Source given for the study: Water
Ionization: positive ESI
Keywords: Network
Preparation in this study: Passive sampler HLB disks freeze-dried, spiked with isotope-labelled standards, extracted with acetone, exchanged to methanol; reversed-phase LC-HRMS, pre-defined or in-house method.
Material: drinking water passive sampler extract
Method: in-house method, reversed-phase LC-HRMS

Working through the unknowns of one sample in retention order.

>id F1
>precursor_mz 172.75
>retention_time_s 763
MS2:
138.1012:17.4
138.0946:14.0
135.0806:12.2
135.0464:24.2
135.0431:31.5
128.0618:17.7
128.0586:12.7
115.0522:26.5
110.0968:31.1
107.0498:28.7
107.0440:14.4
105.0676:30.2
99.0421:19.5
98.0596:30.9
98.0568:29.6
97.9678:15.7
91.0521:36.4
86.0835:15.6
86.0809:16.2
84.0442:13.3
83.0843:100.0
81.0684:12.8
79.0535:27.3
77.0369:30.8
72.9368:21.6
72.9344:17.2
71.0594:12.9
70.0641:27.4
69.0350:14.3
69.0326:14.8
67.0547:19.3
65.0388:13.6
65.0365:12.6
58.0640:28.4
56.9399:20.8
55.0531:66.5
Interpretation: Unknown.

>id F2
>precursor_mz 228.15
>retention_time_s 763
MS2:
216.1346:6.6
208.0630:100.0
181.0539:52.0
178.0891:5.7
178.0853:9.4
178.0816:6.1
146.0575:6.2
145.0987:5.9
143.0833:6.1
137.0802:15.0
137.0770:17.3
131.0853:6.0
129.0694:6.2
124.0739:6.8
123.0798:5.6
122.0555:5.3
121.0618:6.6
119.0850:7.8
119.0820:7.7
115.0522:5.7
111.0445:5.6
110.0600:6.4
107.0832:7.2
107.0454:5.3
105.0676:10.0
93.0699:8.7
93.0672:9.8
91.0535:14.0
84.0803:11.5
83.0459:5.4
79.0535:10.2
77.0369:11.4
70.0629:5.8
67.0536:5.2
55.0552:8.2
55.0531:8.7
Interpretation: Low-mass fragments fit 93.0699 C7H9+.

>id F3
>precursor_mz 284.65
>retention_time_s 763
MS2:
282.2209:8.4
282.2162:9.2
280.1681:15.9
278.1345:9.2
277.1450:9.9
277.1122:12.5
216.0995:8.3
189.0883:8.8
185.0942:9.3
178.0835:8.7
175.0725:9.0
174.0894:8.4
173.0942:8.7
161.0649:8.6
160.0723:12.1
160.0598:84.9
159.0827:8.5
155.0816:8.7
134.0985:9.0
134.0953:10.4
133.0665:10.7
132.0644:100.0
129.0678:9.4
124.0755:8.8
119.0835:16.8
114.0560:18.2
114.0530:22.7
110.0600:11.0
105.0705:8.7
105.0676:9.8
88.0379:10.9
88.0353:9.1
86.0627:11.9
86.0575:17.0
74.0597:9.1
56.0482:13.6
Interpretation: Low-mass fragments fit 74.0597 C3H8NO+.

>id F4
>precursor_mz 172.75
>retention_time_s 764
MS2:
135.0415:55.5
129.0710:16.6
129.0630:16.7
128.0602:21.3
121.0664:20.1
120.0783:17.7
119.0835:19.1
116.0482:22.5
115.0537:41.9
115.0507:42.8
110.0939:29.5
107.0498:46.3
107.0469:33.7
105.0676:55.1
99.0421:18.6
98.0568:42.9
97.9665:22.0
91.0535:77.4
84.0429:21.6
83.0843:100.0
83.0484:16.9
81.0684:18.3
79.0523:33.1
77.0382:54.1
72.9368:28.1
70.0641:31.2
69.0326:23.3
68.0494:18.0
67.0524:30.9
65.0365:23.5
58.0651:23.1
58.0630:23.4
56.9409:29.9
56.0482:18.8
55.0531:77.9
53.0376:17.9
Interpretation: Unknown.

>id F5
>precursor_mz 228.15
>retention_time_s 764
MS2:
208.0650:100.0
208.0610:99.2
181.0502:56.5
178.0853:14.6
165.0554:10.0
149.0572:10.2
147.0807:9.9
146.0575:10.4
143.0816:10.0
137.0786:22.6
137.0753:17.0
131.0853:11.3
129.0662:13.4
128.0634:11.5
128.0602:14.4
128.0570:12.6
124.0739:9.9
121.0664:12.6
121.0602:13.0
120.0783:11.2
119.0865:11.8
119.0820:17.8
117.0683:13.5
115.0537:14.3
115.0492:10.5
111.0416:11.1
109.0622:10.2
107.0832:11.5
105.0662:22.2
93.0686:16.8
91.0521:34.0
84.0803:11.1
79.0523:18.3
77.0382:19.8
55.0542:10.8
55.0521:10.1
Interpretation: Low-mass fragments fit 77.0382 C6H5+, 55.0542 C4H7+.

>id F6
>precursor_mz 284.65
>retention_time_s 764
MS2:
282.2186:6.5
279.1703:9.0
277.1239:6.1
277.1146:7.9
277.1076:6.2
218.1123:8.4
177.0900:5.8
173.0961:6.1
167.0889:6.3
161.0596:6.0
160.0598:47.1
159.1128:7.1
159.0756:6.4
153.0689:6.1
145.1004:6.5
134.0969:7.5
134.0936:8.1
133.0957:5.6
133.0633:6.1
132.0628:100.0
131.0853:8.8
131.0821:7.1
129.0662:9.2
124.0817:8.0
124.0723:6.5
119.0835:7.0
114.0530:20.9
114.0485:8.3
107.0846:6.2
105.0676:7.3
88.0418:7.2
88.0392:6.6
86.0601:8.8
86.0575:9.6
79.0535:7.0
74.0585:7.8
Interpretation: No annotation.

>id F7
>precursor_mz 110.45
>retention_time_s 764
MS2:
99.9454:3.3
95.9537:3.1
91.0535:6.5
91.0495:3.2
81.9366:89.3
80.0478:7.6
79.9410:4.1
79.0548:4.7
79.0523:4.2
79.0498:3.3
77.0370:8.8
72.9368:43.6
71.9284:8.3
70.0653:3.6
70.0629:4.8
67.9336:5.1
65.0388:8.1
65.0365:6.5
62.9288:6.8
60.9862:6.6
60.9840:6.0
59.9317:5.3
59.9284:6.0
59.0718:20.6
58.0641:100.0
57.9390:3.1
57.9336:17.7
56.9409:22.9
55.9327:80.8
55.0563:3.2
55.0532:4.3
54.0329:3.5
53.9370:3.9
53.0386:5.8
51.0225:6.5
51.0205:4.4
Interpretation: No annotation.

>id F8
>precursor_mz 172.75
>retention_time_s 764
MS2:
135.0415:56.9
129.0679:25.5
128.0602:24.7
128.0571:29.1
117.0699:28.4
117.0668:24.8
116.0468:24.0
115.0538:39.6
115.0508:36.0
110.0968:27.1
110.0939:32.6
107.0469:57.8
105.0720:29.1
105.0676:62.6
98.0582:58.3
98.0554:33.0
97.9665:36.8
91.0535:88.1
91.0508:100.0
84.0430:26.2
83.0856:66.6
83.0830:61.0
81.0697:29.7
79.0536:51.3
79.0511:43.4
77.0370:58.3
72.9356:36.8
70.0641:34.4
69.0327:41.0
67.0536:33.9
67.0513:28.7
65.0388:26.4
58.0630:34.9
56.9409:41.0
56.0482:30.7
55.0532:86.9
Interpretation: No annotation.
